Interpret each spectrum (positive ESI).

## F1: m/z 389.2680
mz:93.070 int:18 [C7H9+];
mz:95.086 int:35 [C7H11+];
mz:104.071 int:12;
mz:107.086 int:14 [C8H11+];
mz:109.102 int:11 [C8H13+];
mz:119.086 int:22 [C9H11+];
mz:121.102 int:11 [C9H13+];
mz:123.081 int:29 [C8H11O+];
mz:128.071 int:37;
mz:131.086 int:16 [C10H11+];
mz:133.101 int:13 [C10H13+];
mz:145.101 int:19 [C11H13+];
mz:147.117 int:13 [C11H15+];
mz:157.101 int:19 [C12H13+];
mz:159.117 int:20 [C12H15+];
mz:168.102 int:11;
mz:169.103 int:9;
mz:183.116 int:10;
mz:187.148 int:11 [C14H19+];
mz:195.116 int:9 [C15H15+];
mz:197.133 int:23 [C15H17+];
mz:199.149 int:9 [C15H19+];
mz:209.132 int:9 [C16H17+];
mz:211.149 int:24 [C16H19+];
mz:213.164 int:9 [C16H21+];
mz:215.141 int:10;
mz:223.148 int:10;
mz:253.194 int:11;
mz:317.225 int:15;
mz:335.201 int:11;
mz:335.237 int:31 [C24H31O+];
mz:353.248 int:93 [C24H33O2+];
mz:371.214 int:12;
mz:371.257 int:100;
mz:372.262 int:15;
mz:389.272 int:28 [precursor]
Assignment: Ion formula C24H37O4+; adduct and structure open. Elutes at 3.7 min.

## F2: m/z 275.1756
mz:55.055 int:8 [C4H7+];
mz:81.071 int:5 [C6H9+];
mz:83.086 int:10 [C6H11+];
mz:95.086 int:4;
mz:105.070 int:5 [C8H9+];
mz:108.081 int:11 [C7H10N+];
mz:119.086 int:7 [C9H11+];
mz:126.091 int:11 [C7H12NO+];
mz:133.101 int:7 [C10H13+];
mz:145.101 int:6 [C11H13+];
mz:147.117 int:5 [C11H15+];
mz:150.091 int:100 [C9H12NO+];
mz:151.095 int:6;
mz:195.877 int:3;
mz:233.164 int:7 [C14H21N2O+];
mz:275.176 int:22 [precursor]
Assignment: Ion C16H23N2O2+, likely [M+H]+ of C16H22N2O2; structure open. Elutes at 3.7 min.

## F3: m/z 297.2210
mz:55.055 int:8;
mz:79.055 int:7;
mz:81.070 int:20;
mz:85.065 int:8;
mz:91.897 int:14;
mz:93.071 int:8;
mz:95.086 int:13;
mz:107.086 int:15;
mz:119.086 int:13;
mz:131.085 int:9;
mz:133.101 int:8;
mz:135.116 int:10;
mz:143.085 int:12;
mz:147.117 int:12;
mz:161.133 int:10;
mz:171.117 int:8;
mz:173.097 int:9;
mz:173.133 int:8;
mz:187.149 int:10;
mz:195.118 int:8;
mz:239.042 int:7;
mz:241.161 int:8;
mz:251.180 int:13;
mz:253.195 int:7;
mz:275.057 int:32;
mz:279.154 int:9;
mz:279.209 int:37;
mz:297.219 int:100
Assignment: Mass differences fit C2H6O to 251.180. By mass alone: 173.133 C13H17+, 171.117 C13H15+, 161.133 C12H17+, 147.117 C11H15+, 133.101 C10H13+, 119.086 C9H11+, 107.086 C8H11+, 95.086 C7H11+, 93.071 C7H9+, 85.065 C5H9O+, 81.070 C6H9+, 79.055 C6H7+. Elutes at 3.7 min.

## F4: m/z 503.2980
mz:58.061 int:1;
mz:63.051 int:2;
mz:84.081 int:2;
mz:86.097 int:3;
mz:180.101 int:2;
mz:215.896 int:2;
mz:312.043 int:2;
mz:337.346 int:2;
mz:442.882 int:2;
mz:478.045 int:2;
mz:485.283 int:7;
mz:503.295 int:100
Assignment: By mass alone: 86.097 C5H12N+, 84.081 C5H10N+. Elutes at 3.7 min.

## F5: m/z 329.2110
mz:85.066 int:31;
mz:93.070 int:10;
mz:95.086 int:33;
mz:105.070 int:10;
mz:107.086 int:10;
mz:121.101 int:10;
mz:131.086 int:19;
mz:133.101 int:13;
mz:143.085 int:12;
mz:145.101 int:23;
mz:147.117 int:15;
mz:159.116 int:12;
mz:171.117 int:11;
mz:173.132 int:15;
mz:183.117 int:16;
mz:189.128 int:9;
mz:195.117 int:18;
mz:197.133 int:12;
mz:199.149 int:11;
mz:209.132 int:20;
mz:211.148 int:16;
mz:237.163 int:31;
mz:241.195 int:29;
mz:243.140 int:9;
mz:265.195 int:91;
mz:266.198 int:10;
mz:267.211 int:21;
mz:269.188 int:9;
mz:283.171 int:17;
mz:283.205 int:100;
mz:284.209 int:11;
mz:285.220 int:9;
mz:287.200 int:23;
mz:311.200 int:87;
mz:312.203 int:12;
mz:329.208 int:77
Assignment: Mass differences fit H2O to 311.200, C2H2O to 287.200, CH2O2 to 283.205, CH2O2 + H2O to 265.195. By mass alone: 171.117 C13H15+, 147.117 C11H15+, 145.101 C11H13+, 133.101 C10H13+, 131.086 C10H11+, 121.101 C9H13+, 107.086 C8H11+, 105.070 C8H9+, 95.086 C7H11+, 93.070 C7H9+. Elutes at 3.7 min.

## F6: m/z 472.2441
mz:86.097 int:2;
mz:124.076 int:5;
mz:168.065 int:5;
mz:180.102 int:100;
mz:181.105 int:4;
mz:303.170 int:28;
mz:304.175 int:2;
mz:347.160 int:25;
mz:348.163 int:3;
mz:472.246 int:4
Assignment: Ranked ion formulas (unconfirmed): C25H34N3O6+, score 0.51. The first would be C25H33N3O6 as [M+H]+. If C25H34N3O6+: main product ions: 347.160 C18H23N2O5+, 303.170 C17H23N2O3+, 180.102 C10H14NO2+, 168.065 C8H10NO3+, 124.076 C7H10NO+. Elutes at 3.7 min.

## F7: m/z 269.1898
mz:55.909 int:5;
mz:67.055 int:13 [C5H7+];
mz:70.878 int:5;
mz:81.070 int:7 [C6H9+];
mz:93.070 int:7 [C7H9+];
mz:95.086 int:13 [C7H11+];
mz:119.086 int:8 [C9H11+];
mz:121.101 int:10 [C9H13+];
mz:127.037 int:9;
mz:131.084 int:7;
mz:133.101 int:7 [C10H13+];
mz:143.085 int:11 [C11H11+];
mz:145.102 int:11 [C11H13+];
mz:147.117 int:9 [C11H15+];
mz:173.893 int:6;
mz:181.102 int:8 [C14H13+];
mz:183.116 int:7 [C14H15+];
mz:195.117 int:8 [C15H15+];
mz:209.133 int:10 [C16H17+];
mz:251.178 int:25;
mz:269.190 int:100 [precursor]
Assignment: Tentative composition C19H25O+. Elutes at 3.8 min.
Ranked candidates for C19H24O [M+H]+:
CC12C=CCC=C1C=CC1C2CCC2(C)C(=O)CCC12: 0.13
CC12CCC3C(C=CC4=CC=CCC43C)C1CCC2=O: 0.07
CC12C=CC=C1C1CC=C3CC(=O)CCC3(C)C1CC2: 0.07
CC12C=CCC1C1CC=C3C=CCCC3(C)C1C(=O)C2: 0.06
not listed: 0.67

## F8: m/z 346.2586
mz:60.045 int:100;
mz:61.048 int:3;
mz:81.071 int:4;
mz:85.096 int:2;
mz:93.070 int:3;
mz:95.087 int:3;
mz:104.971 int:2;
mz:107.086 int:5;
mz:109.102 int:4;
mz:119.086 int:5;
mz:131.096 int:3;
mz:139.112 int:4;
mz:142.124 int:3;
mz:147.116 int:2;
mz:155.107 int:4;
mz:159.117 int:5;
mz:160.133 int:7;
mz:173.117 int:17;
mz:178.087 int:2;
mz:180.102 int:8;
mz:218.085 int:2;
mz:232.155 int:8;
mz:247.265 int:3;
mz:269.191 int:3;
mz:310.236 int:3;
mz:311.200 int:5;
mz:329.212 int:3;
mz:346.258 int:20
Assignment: By mass alone: 173.117 C9H17O3+, 160.133 C8H18NO2+. Elutes at 3.8 min.

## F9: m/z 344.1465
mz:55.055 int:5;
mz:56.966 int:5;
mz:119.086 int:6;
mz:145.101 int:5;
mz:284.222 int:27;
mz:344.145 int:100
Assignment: By mass alone: 119.086 C9H11+, 55.055 C4H7+. Elutes at 3.8 min.

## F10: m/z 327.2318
mz:55.055 int:5 [C4H7+];
mz:75.023 int:5;
mz:79.055 int:8 [C6H7+];
mz:81.070 int:11 [C6H9+];
mz:93.071 int:9 [C7H9+];
mz:107.086 int:14 [C8H11+];
mz:117.070 int:6 [C9H9+];
mz:126.092 int:7;
mz:133.101 int:8 [C10H13+];
mz:145.101 int:9 [C11H13+];
mz:147.117 int:7 [C11H15+];
mz:148.074 int:10;
mz:159.119 int:7;
mz:161.096 int:8 [C11H13O+];
mz:173.132 int:11 [C13H17+];
mz:185.133 int:8 [C14H17+];
mz:187.112 int:10 [C13H15O+];
mz:201.127 int:26 [C14H17O+];
mz:202.084 int:32;
mz:253.194 int:22;
mz:281.226 int:8 [C21H29+];
mz:304.265 int:7;
mz:309.220 int:12;
mz:327.232 int:100 [precursor]
Assignment: Ion formula C22H31O2+; adduct and structure open. Elutes at 3.8 min.

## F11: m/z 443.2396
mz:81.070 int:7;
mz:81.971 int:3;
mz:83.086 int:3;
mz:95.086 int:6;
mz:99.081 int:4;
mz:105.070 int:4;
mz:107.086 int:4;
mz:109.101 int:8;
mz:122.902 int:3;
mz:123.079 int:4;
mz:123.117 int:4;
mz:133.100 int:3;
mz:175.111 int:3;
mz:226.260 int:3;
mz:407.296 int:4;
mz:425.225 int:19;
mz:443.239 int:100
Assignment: By mass alone: 123.117 C9H15+, 109.101 C8H13+, 107.086 C8H11+, 105.070 C8H9+, 99.081 C6H11O+, 95.086 C7H11+, 81.070 C6H9+. Elutes at 3.9 min.

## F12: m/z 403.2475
mz:72.045 int:12;
mz:81.071 int:17 [C6H9+];
mz:93.070 int:23 [C7H9+];
mz:95.086 int:22 [C7H11+];
mz:107.086 int:15 [C8H11+];
mz:109.102 int:11 [C8H13+];
mz:118.050 int:34;
mz:119.086 int:16 [C9H11+];
mz:121.101 int:12 [C9H13+];
mz:127.075 int:11 [C7H11O2+];
mz:135.080 int:11 [C9H11O+];
mz:143.085 int:12 [C11H11+];
mz:145.101 int:17 [C11H13+];
mz:157.101 int:14 [C12H13+];
mz:159.117 int:13 [C12H15+];
mz:171.117 int:15 [C13H15+];
mz:173.096 int:34 [C12H13O+];
mz:175.111 int:14 [C12H15O+];
mz:183.117 int:10 [C14H15+];
mz:185.132 int:10 [C14H17+];
mz:197.133 int:9 [C15H17+];
mz:209.132 int:11 [C16H17+];
mz:213.127 int:15;
mz:227.142 int:10;
mz:241.122 int:13 [C16H17O2+];
mz:259.131 int:10;
mz:278.103 int:16;
mz:303.211 int:15 [C23H27+];
mz:321.220 int:20;
mz:331.207 int:28 [C24H27O+];
mz:339.231 int:18;
mz:349.216 int:41 [C24H29O2+];
mz:367.227 int:89 [C24H31O3+];
mz:385.237 int:91;
mz:386.239 int:16;
mz:403.249 int:100 [precursor]
Assignment: Ion formula C24H35O5+; adduct and structure open. Elutes at 3.9 min.

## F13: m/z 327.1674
mz:81.071 int:2;
mz:93.070 int:1;
mz:95.086 int:1;
mz:107.086 int:1;
mz:119.085 int:1;
mz:133.101 int:1;
mz:145.101 int:1;
mz:146.057 int:2 [C7H9NNaO+];
mz:147.066 int:4;
mz:148.073 int:2;
mz:159.117 int:2;
mz:161.132 int:1;
mz:173.133 int:1;
mz:175.148 int:1;
mz:184.074 int:2;
mz:185.134 int:1;
mz:199.148 int:2;
mz:202.084 int:47 [C10H13NNaO2+];
mz:203.088 int:2;
mz:204.099 int:1;
mz:251.178 int:1;
mz:253.195 int:3;
mz:309.223 int:2;
mz:327.168 int:100 [precursor]
Assignment: Tentative composition C17H24N2NaO3+. Elutes at 3.9 min.

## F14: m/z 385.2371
mz:81.070 int:13 [C6H9+];
mz:85.065 int:9 [C5H9O+];
mz:93.070 int:12 [C7H9+];
mz:95.086 int:17 [C7H11+];
mz:105.070 int:11 [C8H9+];
mz:107.086 int:15 [C8H11+];
mz:109.102 int:10 [C8H13+];
mz:119.086 int:10 [C9H11+];
mz:133.101 int:9 [C10H13+];
mz:135.081 int:11 [C9H11O+];
mz:145.101 int:14 [C11H13+];
mz:157.102 int:12 [C12H13+];
mz:159.117 int:9 [C12H15+];
mz:171.117 int:14 [C13H15+];
mz:173.097 int:11 [C12H13O+];
mz:183.117 int:13 [C14H15+];
mz:197.132 int:7;
mz:209.133 int:8 [C16H17+];
mz:211.147 int:8;
mz:213.127 int:8 [C15H17O+];
mz:223.111 int:13;
mz:225.127 int:12 [C16H17O+];
mz:227.144 int:12 [C16H19O+];
mz:241.122 int:17 [C16H17O2+];
mz:255.139 int:10 [C17H19O2+];
mz:268.175 int:7;
mz:273.148 int:14;
mz:285.183 int:9;
mz:303.212 int:8 [C23H27+];
mz:321.221 int:12;
mz:331.206 int:15 [C24H27O+];
mz:339.232 int:20 [C23H31O2+];
mz:349.216 int:78 [C24H29O2+];
mz:367.226 int:88;
mz:368.229 int:11;
mz:385.237 int:100 [precursor]
Assignment: Ion formula C24H33O4+; adduct and structure open. Class: Steroids and steroid derivatives. Elutes at 3.9 min.
Ranked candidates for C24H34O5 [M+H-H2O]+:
Dehydrocholic acid, CC(CCC(=O)O)C1CCC2C3C(=O)CC4CC(=O)CCC4(C)C3CC(=O)C12C: 0.19
CC(CCC(=O)O)C1CCC2C3CC(=O)C4CC(=O)CCC4(C)C3CC(=O)C12C: 0.07
not listed: 0.74

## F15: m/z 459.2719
mz:66.964 int:5;
mz:81.071 int:10 [C6H9+];
mz:93.071 int:7 [C7H9+];
mz:105.070 int:6 [C8H9+];
mz:107.086 int:7 [C8H11+];
mz:109.101 int:16 [C8H13+];
mz:119.086 int:7 [C9H11+];
mz:121.101 int:7 [C9H13+];
mz:133.101 int:7 [C10H13+];
mz:141.855 int:5;
mz:171.117 int:12 [C13H15+];
mz:253.197 int:7;
mz:312.207 int:7 [C19H29NaO2+•];
mz:382.031 int:6;
mz:405.234 int:6;
mz:423.297 int:9;
mz:423.410 int:6;
mz:441.302 int:9;
mz:459.272 int:100 [precursor]
Assignment: Tentative composition C25H40NaO6+. Elutes at 3.9 min.

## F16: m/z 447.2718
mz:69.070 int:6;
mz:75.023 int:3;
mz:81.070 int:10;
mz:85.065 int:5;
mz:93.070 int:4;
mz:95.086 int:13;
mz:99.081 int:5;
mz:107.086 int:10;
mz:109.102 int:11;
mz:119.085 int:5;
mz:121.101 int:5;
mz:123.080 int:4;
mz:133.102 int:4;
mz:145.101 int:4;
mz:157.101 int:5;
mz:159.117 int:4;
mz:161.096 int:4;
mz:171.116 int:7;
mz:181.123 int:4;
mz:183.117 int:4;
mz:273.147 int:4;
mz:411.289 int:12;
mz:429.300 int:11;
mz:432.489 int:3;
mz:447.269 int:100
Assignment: By mass alone: 159.117 C12H15+, 157.101 C12H13+, 133.102 C10H13+, 123.080 C8H11O+, 121.101 C9H13+, 119.085 C9H11+, 109.102 C8H13+, 107.086 C8H11+, 99.081 C6H11O+, 95.086 C7H11+, 93.070 C7H9+, 85.065 C5H9O+, 81.070 C6H9+, 69.070 C5H9+. Elutes at 3.9 min.

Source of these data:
Sample origin: Rattus norvegicus
MS platform: Q Exactive
Latitude and longitude as deposited: 42.06 N, 87.67 W
Treatment: prebiotic diet (GOS and polydextrose)
Material: feces
Sleep: sleep deprivation
Extract: methanol-water methanol-water (1:1)
Method: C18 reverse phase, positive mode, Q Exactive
Time: time point 4
Strain: Sprague Dawley
Title: ONR Primary - Stool and Plasma
Tags: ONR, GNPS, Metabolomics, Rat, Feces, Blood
